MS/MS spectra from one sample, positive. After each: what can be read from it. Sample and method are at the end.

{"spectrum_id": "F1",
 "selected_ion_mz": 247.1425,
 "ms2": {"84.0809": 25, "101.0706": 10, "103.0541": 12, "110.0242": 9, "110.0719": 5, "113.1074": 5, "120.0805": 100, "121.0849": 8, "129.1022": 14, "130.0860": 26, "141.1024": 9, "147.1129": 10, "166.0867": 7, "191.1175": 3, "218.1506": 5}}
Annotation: Low-mass fragments fit 166.0867 C9H12NO2+, 147.1129 C6H15N2O2+, 141.1024 C7H13N2O+, 130.0860 C6H12NO2+, 129.1022 C6H13N2O+, 120.0805 C8H10N+, 110.0242 C5H4NO2+, 103.0541 C8H7+, 101.0706 C4H9N2O+, 84.0809 C5H10N+. No confident formula. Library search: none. RT 45 s.

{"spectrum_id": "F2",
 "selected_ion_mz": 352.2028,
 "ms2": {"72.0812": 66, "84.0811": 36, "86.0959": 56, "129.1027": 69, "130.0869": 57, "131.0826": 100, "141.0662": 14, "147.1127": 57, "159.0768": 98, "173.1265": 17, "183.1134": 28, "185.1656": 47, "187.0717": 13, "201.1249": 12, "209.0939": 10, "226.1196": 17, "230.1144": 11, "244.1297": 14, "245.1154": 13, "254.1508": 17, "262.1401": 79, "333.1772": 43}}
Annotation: Low-mass fragments fit 159.0768 C6H11N2O3+, 147.1127 C6H15N2O2+, 141.0662 C6H9N2O2+, 130.0869 C6H12NO2+, 129.1027 C6H13N2O+, 86.0959 C5H12N+, 84.0811 C5H10N+, 72.0812 C4H10N+. No confident formula. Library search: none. RT 79 s.

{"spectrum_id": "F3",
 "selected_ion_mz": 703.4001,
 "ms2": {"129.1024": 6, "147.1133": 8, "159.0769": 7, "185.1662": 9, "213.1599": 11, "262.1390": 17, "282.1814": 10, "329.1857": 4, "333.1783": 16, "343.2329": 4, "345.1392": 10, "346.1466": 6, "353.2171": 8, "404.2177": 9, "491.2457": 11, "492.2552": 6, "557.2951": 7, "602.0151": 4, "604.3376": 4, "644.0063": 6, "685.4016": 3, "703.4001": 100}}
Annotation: Low-mass fragments fit 159.0769 C6H11N2O3+, 147.1133 C6H15N2O2+, 129.1024 C6H13N2O+. No confident formula. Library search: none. RT 80 s.

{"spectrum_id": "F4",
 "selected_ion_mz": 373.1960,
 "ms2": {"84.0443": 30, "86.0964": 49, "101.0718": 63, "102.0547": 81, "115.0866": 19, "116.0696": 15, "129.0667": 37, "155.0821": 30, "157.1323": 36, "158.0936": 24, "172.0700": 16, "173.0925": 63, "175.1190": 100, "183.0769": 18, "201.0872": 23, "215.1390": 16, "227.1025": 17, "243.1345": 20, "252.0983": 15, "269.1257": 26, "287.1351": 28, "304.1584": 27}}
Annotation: Low-mass fragments fit 173.0925 C7H13N2O3+, 155.0821 C7H11N2O2+, 115.0866 C5H11N2O+, 102.0547 C4H8NO2+, 86.0964 C5H12N+, 84.0443 C4H6NO+. No confident formula. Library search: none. RT 128 s.

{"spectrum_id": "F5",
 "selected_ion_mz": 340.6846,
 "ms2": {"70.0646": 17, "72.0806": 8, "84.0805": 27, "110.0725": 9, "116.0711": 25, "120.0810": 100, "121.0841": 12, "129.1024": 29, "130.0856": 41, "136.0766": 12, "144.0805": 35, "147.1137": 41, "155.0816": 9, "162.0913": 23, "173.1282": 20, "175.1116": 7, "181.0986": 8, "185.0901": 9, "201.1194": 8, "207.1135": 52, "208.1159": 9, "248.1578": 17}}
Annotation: Low-mass fragments fit 129.1024 C6H13N2O+, 120.0810 C8H10N+, 116.0711 C5H10NO2+, 84.0805 C5H10N+, 72.0806 C4H10N+, 70.0646 C4H8N+. No confident formula. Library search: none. RT 147 s.

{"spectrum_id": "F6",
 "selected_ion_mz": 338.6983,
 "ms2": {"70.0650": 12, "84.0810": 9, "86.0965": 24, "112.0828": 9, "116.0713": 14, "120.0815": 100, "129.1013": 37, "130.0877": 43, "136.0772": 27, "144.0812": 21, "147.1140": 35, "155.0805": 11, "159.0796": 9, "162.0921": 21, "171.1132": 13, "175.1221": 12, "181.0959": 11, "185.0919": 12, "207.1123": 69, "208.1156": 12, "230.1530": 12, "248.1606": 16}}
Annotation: Low-mass fragments fit 116.0713 C5H10NO2+, 86.0965 C5H12N+, 84.0810 C5H10N+, 70.0650 C4H8N+. No confident formula. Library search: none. RT 149 s.

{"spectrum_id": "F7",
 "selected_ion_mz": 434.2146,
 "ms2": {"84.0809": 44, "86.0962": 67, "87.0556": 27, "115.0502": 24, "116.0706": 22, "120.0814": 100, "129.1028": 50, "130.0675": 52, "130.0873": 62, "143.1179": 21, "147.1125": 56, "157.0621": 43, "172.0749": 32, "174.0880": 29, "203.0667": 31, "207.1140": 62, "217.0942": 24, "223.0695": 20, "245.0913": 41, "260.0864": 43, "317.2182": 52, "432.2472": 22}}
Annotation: Low-mass fragments fit 147.1125 C6H15N2O2+, 143.1179 C7H15N2O+, 129.1028 C6H13N2O+, 120.0814 C8H10N+, 116.0706 C5H10NO2+, 115.0502 C4H7N2O2+, 87.0556 C3H7N2O+, 86.0962 C5H12N+, 84.0809 C5H10N+. No confident formula. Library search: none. RT 173 s.

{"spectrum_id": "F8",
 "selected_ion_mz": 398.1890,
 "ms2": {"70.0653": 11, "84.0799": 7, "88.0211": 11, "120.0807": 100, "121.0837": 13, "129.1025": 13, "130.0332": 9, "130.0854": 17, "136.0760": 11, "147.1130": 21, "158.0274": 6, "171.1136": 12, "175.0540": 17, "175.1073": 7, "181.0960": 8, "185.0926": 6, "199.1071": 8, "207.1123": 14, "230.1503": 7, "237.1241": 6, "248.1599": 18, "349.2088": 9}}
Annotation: Low-mass fragments fit 147.1130 C6H15N2O2+, 136.0760 C8H10NO+, 129.1025 C6H13N2O+, 120.0807 C8H10N+, 70.0653 C4H8N+. No confident formula. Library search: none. RT 176 s.

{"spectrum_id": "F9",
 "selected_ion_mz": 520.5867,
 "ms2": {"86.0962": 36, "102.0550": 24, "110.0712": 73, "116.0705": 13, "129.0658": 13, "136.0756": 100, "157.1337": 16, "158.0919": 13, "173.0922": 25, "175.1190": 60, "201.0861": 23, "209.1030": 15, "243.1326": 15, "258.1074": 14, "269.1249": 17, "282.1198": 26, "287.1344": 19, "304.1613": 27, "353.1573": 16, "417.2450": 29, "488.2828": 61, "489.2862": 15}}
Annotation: Low-mass fragments fit 173.0922 C7H13N2O3+, 158.0919 C6H12N3O2+, 157.1337 C8H17N2O+, 136.0756 C8H10NO+, 129.0658 C5H9N2O2+, 116.0705 C5H10NO2+, 110.0712 C5H8N3+, 102.0550 C4H8NO2+, 86.0962 C5H12N+. No confident formula. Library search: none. RT 177 s.

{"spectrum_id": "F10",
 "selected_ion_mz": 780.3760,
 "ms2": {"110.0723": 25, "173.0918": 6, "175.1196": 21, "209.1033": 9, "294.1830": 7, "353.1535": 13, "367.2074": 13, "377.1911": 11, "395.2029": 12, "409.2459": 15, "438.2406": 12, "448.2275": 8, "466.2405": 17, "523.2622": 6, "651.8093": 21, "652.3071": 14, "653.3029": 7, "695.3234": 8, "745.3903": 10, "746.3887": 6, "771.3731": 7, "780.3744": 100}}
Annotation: Losses from the precursor: H2S to 746.3887. Low-mass fragments fit 173.0918 C7H13N2O3+. No confident formula. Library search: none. RT 178 s.

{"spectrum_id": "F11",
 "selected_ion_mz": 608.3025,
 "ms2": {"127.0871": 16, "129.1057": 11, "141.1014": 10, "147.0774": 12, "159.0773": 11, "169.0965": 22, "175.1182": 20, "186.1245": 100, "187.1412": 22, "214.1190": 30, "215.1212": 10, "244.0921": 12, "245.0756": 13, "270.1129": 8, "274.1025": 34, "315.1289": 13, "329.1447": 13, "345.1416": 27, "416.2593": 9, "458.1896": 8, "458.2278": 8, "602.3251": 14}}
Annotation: Low-mass fragments fit 127.0871 C6H11N2O+. No confident formula. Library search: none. RT 179 s.

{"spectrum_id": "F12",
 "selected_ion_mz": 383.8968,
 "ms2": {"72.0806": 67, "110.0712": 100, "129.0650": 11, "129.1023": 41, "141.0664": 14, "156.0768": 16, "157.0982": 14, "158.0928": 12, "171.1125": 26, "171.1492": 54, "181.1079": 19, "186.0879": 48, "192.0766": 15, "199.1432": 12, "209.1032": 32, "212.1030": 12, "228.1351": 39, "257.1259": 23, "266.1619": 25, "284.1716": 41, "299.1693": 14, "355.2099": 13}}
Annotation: Low-mass fragments fit 171.1492 C9H19N2O+, 156.0768 C6H10N3O2+, 141.0664 C6H9N2O2+, 129.1023 C6H13N2O+, 110.0712 C5H8N3+, 72.0806 C4H10N+. No confident formula. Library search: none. RT 181 s.

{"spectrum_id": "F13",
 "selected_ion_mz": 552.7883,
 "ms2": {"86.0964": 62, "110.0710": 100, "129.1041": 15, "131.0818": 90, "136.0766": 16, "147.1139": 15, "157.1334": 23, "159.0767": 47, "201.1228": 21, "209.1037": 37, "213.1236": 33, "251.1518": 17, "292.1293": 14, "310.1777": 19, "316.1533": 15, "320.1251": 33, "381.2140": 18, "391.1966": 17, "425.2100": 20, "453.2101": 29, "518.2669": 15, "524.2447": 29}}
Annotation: Low-mass fragments fit 159.0767 C6H11N2O3+, 157.1334 C8H17N2O+, 131.0818 C5H11N2O2+, 110.0710 C5H8N3+, 86.0964 C5H12N+. No confident formula. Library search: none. RT 183 s.

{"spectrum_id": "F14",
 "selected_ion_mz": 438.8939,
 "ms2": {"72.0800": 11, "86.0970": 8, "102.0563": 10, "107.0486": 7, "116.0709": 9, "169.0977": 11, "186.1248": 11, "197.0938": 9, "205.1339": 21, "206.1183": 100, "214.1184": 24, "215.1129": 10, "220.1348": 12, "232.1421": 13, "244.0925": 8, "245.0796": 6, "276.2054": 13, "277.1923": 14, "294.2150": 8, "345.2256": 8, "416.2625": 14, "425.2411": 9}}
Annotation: Low-mass fragments fit 169.0977 C8H13N2O2+, 116.0709 C5H10NO2+, 86.0970 C5H12N+. No confident formula. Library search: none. RT 193 s.

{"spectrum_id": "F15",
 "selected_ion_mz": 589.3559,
 "ms2": {"70.0662": 14, "72.0810": [28, "C4H10N+"], "86.0971": [13, "C5H12N+"], "116.0711": [13, "C5H10NO2+"], "143.1182": [86, "C7H15N2O+"], "159.1145": 13, "171.0772": [31, "C7H11N2O3+"], "171.1127": [100, "C8H15N2O2+"], "172.1182": 14, "173.1284": [32, "C8H17N2O2+"], "189.0876": 21, "201.1226": [31, "C9H17N2O3+"], "231.1726": [33, "C14H21N3+•"], "240.1325": 30, "252.1345": [15, "C12H18N3O3+"], "258.1430": [18, "C9H18N6O3+•"], "270.1453": [53, "C12H20N3O4+"], "323.1718": [47, "C15H23N4O4+"], "341.1832": 67, "342.1835": 13, "359.1947": [30, "C17H29NO7+•"], "440.2482": 30}}
Annotation: Tentative composition C26H49N6O9+. RT 195 s.

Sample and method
Source: Acinonyx jubatus
Acquired on: maXis
Study design: Fecal metabolomes of captive cheetahs were profiled during a planned diet change, as part of a study of cheetah liver necrosis syndrome.
This injection: method: C18 UHPLC, maXis Q-TOF, positive mode; treatment: beef-only diet; extract: 50% methanol; material: feces
Project: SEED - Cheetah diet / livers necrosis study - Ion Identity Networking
